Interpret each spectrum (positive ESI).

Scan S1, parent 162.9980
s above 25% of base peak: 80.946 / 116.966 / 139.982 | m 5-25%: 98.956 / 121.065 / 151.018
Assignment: Likely inorganic or metal-containing ion. Estimated probability 0.80. tR 0.7 min.

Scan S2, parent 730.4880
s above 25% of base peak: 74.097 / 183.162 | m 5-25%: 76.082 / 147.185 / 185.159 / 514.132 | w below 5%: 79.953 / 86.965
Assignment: Formula candidates: C42H68NO9+, score 0.41. By mass alone: 74.097 C4H12N+. tR 0.8 min.

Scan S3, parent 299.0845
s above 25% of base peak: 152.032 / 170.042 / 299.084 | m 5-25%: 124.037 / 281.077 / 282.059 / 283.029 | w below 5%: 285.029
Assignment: Tentatively .gamma.-Glutamyl-L-glutamic Acid, NC(CCC(=O)NC(CCC(=O)O)C(=O)O)C(=O)O (C10H16N2O7, [M+Na]+). Likely class: Carboxylic acids and derivatives. Estimated probability 0.68. tR 1.1 min.
Candidates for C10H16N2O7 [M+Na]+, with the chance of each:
.gamma.-Glutamyl-L-glutamic Acid, NC(CCC(=O)NC(CCC(=O)O)C(=O)O)C(=O)O 0.68
Glu-glu, NC(CCC(=O)O)C(=O)NC(CCC(=O)O)C(=O)O 0.23
not listed 0.09
Peaks:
299.084 precursor
282.059 C10H13NNaO7+ loss of NH3
170.042 C5H9NNaO4+ loss of C5H7NO3
152.032 C5H7NNaO3+ loss of C5H9NO4
124.037 C4H7NNaO2+ loss of C6H9NO5

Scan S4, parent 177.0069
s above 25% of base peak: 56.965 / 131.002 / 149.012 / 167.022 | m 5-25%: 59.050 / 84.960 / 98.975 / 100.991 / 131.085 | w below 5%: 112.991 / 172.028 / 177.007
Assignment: Likely calcium adduct ion: CaC4H9O5+. Estimated probability 0.97. tR 0.7 min.

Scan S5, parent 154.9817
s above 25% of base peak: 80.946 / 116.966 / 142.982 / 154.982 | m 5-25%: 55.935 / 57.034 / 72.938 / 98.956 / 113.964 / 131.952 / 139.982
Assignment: Likely inorganic or metal-containing ion. Estimated probability 0.80. tR 0.7 min.

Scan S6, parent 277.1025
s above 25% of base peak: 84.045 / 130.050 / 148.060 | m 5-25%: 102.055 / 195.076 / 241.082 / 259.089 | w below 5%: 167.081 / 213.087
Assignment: [M+H]+ of C10H16N2O7; a weak lead is Glu-glu, NC(CCC(=O)O)C(=O)NC(CCC(=O)O)C(=O)O or something close to it. Likely class: Carboxylic acids and derivatives. Estimated probability 0.70. tR 1.0 min.
Candidates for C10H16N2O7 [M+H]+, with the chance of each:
Glu-glu, NC(CCC(=O)O)C(=O)NC(CCC(=O)O)C(=O)O 0.70
.gamma.-Glutamyl-L-glutamic Acid, NC(CCC(=O)NC(CCC(=O)O)C(=O)O)C(=O)O 0.07
not listed 0.23
Peaks:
241.082 C10H13N2O5+ loss of 2 H2O
213.087 C9H13N2O4+ loss of CH2O2 + H2O
195.076 C9H11N2O3+ loss of CH6O4
167.081 C8H11N2O2+ loss of C2H6O5
148.060 C5H10NO4+ loss of C5H7NO3
130.050 C5H8NO3+ loss of C5H9NO4
102.055 C4H8NO2+ loss of C6H9NO5
84.045 C4H6NO+ loss of C6H11NO6

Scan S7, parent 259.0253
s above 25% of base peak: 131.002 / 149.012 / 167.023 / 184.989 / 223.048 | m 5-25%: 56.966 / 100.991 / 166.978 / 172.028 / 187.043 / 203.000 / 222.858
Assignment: Likely metal adduct ion. Estimated probability 0.63. tR 0.7 min.

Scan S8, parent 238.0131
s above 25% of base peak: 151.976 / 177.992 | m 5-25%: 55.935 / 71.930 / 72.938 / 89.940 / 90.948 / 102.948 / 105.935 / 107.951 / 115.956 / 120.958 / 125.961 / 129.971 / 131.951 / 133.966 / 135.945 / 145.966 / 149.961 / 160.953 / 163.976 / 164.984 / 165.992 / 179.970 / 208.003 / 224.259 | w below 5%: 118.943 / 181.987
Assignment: Likely inorganic or metal-containing ion. Estimated probability 0.80. tR 0.6 min.

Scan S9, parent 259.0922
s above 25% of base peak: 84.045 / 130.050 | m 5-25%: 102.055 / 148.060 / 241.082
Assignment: [M+H-H2O]+ of C10H16N2O7; a weak lead is Glu-glu, NC(CCC(=O)O)C(=O)NC(CCC(=O)O)C(=O)O or something close to it. Likely class: Carboxylic acids and derivatives. Estimated probability 0.54. tR 1.1 min.
Candidates, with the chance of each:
Glu-glu, NC(CCC(=O)O)C(=O)NC(CCC(=O)O)C(=O)O as [M+H-H2O]+ 0.54
PyroGlu-Glu, O=C(O)CCC(NC(=O)C1CCC(=O)N1)C(=O)O as [M+H]+ 0.17
.gamma.-Glutamyl-L-glutamic Acid, NC(CCC(=O)NC(CCC(=O)O)C(=O)O)C(=O)O as [M+H-H2O]+ 0.08
not listed 0.21
Peaks:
241.082 C10H13N2O5+ loss of H2O
148.060 C5H10NO4+ loss of C5H5NO2
130.050 C5H8NO3+ loss of C5H7NO3
102.055 C4H8NO2+ loss of C6H7NO4
84.045 C4H6NO+ loss of C6H9NO5

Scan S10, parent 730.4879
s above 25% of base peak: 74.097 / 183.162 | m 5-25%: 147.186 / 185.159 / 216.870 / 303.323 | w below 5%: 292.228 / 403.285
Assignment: Formula candidates: C42H68NO9+, score 0.39. By mass alone: 74.097 C4H12N+. tR 0.7 min.

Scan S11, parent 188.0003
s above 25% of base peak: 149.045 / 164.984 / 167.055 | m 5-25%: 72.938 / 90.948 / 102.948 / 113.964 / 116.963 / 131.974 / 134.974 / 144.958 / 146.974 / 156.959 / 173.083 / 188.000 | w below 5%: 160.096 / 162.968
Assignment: Likely inorganic or metal-containing ion. Estimated probability 0.80. tR 0.7 min.

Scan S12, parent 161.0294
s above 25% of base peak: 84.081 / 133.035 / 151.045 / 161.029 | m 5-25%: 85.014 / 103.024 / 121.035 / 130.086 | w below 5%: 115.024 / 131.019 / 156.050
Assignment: Likely magnesium adduct ion: MgC4H9O5+. Estimated probability 0.94. tR 0.8 min.

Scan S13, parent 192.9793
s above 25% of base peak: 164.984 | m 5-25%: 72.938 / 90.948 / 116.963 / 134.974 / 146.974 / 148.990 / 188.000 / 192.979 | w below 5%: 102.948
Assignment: Likely inorganic or metal-containing ion. Estimated probability 0.80. tR 0.7 min.

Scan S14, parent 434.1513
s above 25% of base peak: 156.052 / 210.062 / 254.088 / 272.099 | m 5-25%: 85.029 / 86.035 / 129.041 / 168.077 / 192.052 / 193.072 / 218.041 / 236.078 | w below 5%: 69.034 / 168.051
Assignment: Ion C15H24N5O10+, likely [M+H]+ of C15H23N5O10; structure open. Estimated probability 0.77. tR 1.0 min.
Peaks:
254.088 C9H12N5O4+ loss of C6H12O6
236.078 C9H10N5O3+ loss of C6H14O7
218.041 C6H8N3O6+
193.072 C8H9N4O2+
192.052 C7H6N5O2+
168.077 C7H10N3O2+
85.029 C4H5O2+
69.034 C4H5O+

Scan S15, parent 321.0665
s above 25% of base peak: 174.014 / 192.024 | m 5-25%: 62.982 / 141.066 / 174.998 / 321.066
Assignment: Losses from the precursor: C5H7NO3 to 192.024. By mass alone: 141.066 C6H9N2O2+. tR 1.1 min.

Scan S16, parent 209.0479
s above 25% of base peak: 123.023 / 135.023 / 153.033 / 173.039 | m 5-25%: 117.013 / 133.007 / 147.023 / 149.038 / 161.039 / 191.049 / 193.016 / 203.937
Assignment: Likely calcium adduct ion: CaC9H13O3+. Estimated probability 0.57. tR 0.7 min.

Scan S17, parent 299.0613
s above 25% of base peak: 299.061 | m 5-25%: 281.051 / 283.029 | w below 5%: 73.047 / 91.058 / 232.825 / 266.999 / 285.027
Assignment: Likely metal adduct ion. Estimated probability 0.52. tR 0.7 min.

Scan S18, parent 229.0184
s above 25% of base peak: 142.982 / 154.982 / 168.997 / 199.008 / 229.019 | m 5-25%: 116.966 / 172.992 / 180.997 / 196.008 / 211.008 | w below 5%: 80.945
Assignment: Losses from the precursor: H2O to 211.008, CH2O to 199.008, C2H4O2 to 168.997. tR 0.7 min.

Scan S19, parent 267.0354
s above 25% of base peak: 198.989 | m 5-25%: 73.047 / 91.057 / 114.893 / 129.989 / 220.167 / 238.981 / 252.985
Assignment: Formula candidates: C9H15O5S2+, score 0.30. tR 0.8 min.

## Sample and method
Sample origin: Synechococcus elongatus
MS platform: Q Exactive HF
Preparation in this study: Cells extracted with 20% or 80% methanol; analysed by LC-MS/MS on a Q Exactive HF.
Extract: 80% methanol
Genotype: cutA knockout
Strain: PCC 7942
Study: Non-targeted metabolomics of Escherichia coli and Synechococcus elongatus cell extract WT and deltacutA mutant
